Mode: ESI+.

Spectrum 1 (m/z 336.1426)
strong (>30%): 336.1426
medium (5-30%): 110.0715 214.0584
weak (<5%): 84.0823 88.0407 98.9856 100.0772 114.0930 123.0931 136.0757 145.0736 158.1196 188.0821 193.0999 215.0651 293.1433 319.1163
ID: Best ion formula, uncertain: C16H19N5NaO2+. RT 130 s.
Peak formulas, by exact mass: 336.1426: precursor; 319.1163: C16H16N4NaO2+ (loss of NH3); 214.0584: C9H9N3NaO2+; 188.0821: C10H10N3O+; 145.0736: C7H10N2Na+; 136.0757: C8H10NO+; 110.0715: C5H8N3+

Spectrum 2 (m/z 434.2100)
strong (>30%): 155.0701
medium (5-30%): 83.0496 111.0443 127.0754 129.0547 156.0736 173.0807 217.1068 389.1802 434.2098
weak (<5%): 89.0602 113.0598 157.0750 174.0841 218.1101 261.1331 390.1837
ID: Likely formula C20H32O10 ([M+H]+, ion C20H33O10+). The selected precursor is its M+1 isotope peak. RT 130 s.

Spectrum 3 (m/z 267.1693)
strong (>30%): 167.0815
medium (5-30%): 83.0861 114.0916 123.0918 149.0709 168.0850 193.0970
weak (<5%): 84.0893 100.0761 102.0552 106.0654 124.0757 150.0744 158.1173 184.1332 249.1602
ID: Best ion formula, uncertain: C14H23N2O3+. RT 131 s.
Peak formulas, by exact mass: 193.0970: C10H13N2O2+ (loss of C4H10O); 167.0815: C8H11N2O2+; 149.0709: C8H9N2O+; 123.0918: C7H11N2+; 114.0916: C6H12NO+; 83.0861: C6H11+

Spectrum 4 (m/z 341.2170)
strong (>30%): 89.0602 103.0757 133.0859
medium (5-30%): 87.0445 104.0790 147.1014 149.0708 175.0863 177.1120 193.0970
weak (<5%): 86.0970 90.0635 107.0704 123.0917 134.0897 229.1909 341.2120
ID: [M+H]+ of C15H32O8; a weak lead is COCCOCCOCCOCCOCCOCCOCCO or something close to it. Likely class: Organooxygen compounds. RT 134 s.
Chance of each structure for C15H32O8 [M+H]+: 0.40 COCCOCCOCCOCCOCCOCCOCCO; 0.60 something else
Peak formulas, by exact mass: 177.1120: C8H17O4+; 147.1014: C7H15O3+; 133.0859: C6H13O3+; 103.0757: C5H11O2+; 89.0602: C4H9O2+; 87.0445: C4H7O2+

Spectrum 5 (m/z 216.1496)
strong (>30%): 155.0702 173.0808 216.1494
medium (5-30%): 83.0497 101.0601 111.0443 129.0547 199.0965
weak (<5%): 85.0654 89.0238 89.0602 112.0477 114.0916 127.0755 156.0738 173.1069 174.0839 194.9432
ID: Unassigned. RT 136 s.

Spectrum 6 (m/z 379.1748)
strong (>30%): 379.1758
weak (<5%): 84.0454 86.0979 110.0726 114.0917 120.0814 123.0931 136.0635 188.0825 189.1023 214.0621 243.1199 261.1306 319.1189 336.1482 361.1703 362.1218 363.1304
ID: Best ion formula, uncertain: C19H24N4NaO3+. RT 136 s.
Peak formulas, by exact mass: 379.1758: precursor; 189.1023: C11H13N2O+; 188.0825: C10H10N3O+; 136.0635: C7H8N2O+•; 120.0814: C8H10N+; 114.0917: C6H12NO+; 84.0454: C4H6NO+

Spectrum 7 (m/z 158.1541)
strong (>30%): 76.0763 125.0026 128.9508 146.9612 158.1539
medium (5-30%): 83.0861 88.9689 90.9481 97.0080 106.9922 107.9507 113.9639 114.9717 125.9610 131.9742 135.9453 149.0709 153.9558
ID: Likely formula C9H19NO ([M+H]+, ion C9H20NO+). Much of the strong signal is not assigned to this ion. RT 137 s.

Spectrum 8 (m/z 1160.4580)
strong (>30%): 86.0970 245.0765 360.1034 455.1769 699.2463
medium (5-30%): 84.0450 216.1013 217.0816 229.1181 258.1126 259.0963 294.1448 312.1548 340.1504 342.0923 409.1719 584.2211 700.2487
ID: Small ions: 86.0970 C5H12N+, 84.0450 C4H6NO+. Commonly read as 86.0970 (leucine or isoleucine immonium), though other structures fit. RT 137 s.

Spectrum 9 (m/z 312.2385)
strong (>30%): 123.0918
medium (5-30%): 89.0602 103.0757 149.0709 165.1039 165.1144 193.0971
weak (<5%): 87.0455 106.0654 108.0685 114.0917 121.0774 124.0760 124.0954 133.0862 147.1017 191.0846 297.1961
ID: Small ions: 123.0918 C7H11N2+, 89.0602 C4H9O2+. RT 138 s.

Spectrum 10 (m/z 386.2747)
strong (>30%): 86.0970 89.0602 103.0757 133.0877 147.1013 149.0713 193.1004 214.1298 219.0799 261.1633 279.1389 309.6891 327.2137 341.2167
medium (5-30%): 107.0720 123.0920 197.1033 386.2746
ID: The ion is C17H40NO8+. A better scan would help confirm this. RT 139 s.

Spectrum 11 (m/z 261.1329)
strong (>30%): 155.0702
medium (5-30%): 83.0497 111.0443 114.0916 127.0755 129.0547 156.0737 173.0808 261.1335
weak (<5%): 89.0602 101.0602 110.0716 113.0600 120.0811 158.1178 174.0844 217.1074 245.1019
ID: Probably not a sample metabolite as such: magnesium adduct ion, MgC12H19N3O2+. RT 140 s.

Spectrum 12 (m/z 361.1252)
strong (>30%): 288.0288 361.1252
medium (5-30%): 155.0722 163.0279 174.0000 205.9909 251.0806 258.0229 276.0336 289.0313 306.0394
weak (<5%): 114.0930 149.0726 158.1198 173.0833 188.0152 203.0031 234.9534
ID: Best ion formula, uncertain: C14H26KO8+. This ion alone may not settle the call. RT 141 s.

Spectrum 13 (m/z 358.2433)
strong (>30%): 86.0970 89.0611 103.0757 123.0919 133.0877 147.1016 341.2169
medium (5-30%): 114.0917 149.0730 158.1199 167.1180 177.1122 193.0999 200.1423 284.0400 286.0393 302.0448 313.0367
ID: Best ion formula, uncertain: C15H36NO8+. This ion alone may not settle the call. RT 141 s.

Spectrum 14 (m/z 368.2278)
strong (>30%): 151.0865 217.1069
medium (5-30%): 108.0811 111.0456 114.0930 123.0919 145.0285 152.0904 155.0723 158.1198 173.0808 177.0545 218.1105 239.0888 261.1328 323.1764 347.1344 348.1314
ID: Small ions: 123.0919 C7H11N2+, 108.0811 C7H10N+. RT 141 s.

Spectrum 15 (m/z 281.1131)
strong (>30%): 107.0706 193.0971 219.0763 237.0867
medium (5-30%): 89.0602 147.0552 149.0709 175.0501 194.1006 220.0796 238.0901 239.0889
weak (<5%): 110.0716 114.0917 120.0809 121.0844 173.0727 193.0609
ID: Tentative formulas, best first: C13H17N2O5+, score 0.53. The first would be C13H16N2O5 as [M+H]+. Assuming C13H17N2O5+: fragment formulas: 237.0867 C11H13N2O4+, 219.0763 C11H11N2O3+, 193.0971 C10H13N2O2+, 193.0609 C9H9N2O3+, 175.0501 C9H7N2O2+, 149.0709 C8H9N2O+, 147.0552 C8H7N2O+, 107.0706 C4H11O3+, 89.0602 C4H9O2+. RT 142 s.

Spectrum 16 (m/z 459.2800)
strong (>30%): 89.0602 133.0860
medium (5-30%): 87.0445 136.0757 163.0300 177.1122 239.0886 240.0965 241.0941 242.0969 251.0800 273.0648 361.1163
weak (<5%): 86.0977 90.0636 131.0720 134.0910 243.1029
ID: [M+H]+ of C20H42O11, probably decaethylene glycol, OCCOCCOCCOCCOCCOCCOCCOCCOCCOCCO. A better scan would help confirm this. RT 143 s.
Chance of each structure for C20H42O11 [M+H]+: 0.79 decaethylene glycol, OCCOCCOCCOCCOCCOCCOCCOCCOCCOCCO; 0.21 something else
Peak formulas, by exact mass: 177.1122: C8H17O4+ from *CCOCCOCCOCCO; 133.0860: C6H13O3+ from *CCOCCOCCO; 89.0602: C4H9O2+ from *CCOCCO; 87.0445: C4H7O2+

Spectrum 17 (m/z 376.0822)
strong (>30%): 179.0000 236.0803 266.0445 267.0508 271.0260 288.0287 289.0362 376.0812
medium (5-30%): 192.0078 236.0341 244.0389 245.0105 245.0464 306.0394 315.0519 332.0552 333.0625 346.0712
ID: Losses from the precursor: CH2O to 346.0712, C5H8O4 to 244.0389. Tentative formulas, best first: C13H18N3O8S+, score 0.10. RT 143 s.

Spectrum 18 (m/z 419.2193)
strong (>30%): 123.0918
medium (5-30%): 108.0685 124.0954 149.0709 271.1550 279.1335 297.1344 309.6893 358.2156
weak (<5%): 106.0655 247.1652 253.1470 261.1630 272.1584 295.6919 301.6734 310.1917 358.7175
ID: [M+H]+ of C23H26N6O2; a weak lead is Cc1ccc(NC(=O)NC(C)c2ccccn2)cc1NC(=O)NC(C)c1ccccn1 or something close to it. Likely class: Benzene and substituted derivatives. RT 144 s.
Peak formulas, by exact mass: 297.1344: C16H17N4O2+; 271.1550: C15H19N4O+; 149.0709: C8H9N2O+; 123.0918: C7H11N2+; 106.0655: C7H8N+

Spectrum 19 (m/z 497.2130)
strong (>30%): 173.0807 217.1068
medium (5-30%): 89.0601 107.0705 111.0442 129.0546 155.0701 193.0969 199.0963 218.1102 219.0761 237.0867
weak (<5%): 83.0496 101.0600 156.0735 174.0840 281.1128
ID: Probably not a sample metabolite as such: magnesium adduct ion, MgC17H37N4O9S+. A better scan would help confirm this. RT 144 s.

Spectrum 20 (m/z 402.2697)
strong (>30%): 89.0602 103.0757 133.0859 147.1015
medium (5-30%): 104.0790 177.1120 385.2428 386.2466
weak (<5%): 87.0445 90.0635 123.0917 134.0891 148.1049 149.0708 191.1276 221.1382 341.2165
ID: [M+NH4]+ of C17H36O9, probably COCCOCCOCCOCCOCCOCCOCCOCCO. Likely class: Organooxygen compounds. RT 144 s.
Chance of each structure for C17H36O9 [M+NH4]+: 0.77 COCCOCCOCCOCCOCCOCCOCCOCCO; 0.23 something else
Peak formulas, by exact mass: 385.2428: C17H37O9+ (loss of NH3); 177.1120: C8H17O4+; 147.1015: C7H15O3+ from *CCOCCOCCOC; 133.0859: C6H13O3+; 103.0757: C5H11O2+ from *CCOCCOC; 89.0602: C4H9O2+

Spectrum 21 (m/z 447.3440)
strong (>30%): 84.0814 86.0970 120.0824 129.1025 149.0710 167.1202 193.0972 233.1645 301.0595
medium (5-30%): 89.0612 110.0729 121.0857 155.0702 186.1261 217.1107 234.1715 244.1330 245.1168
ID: Small ions: 86.0970 C5H12N+, 84.0814 C5H10N+. Commonly read as 86.0970 (leucine or isoleucine immonium), 84.0814 (lysine or pipecolate immonium), though other structures fit. RT 144 s.

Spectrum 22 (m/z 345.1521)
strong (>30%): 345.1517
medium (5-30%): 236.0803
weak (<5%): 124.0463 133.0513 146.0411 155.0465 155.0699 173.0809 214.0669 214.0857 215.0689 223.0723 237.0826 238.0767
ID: Best ion formula, uncertain: C14H26NaO8+. A better scan would help confirm this. RT 144 s.

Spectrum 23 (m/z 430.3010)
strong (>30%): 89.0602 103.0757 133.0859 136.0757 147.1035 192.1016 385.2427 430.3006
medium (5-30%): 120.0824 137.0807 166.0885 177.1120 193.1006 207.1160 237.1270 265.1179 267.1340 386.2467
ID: Losses from the precursor: C2H7N to 385.2427. Small ions: 89.0602 C4H9O2+. Commonly read as 89.0602 (polyethylene glycol unit), though other structures fit. RT 145 s.

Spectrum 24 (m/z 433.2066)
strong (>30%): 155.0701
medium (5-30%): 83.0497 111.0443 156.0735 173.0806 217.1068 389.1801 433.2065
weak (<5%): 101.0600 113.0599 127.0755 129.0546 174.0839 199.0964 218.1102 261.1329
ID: [M+H]+ of C20H32O10; best candidate, uncertain: 1,4,7,14,17,20-hexaoxacyclohexacosane-8,13,21,26-tetrone, O=C1CCCCC(=O)OCCOCCOC(=O)CCCCC(=O)OCCOCCO1. RT 147 s.
Chance of each structure for C20H32O10 [M+H]+: 0.67 1,4,7,14,17,20-hexaoxacyclohexacosane-8,13,21,26-tetrone, O=C1CCCCC(=O)OCCOCCOC(=O)CCCCC(=O)OCCOCCO1; 0.33 something else
Peak formulas, by exact mass: 433.2065: precursor; 389.1801: C18H29O9+ (loss of C2H4O); 217.1068: C10H17O5+; 129.0546: C6H9O3+; 127.0755: C7H11O2+; 111.0443: C6H7O2+; 83.0497: C5H7O+

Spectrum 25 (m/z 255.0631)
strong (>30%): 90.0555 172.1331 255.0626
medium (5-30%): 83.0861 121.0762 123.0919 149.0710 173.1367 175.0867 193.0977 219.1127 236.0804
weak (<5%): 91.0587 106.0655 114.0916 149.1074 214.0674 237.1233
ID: The ion is C10H16KO5+. This ion alone may not settle the call. Much of the strong signal is not assigned to this ion. RT 148 s.

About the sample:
Source: Homo sapiens
Instrument: Q Exactive
Preparation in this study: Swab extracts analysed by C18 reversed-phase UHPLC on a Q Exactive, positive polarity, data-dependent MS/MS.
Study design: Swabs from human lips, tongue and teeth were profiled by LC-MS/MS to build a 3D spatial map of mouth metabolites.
Method: C18 RP-UHPLC, Q Exactive, positive mode
Material: mouth swab
Title: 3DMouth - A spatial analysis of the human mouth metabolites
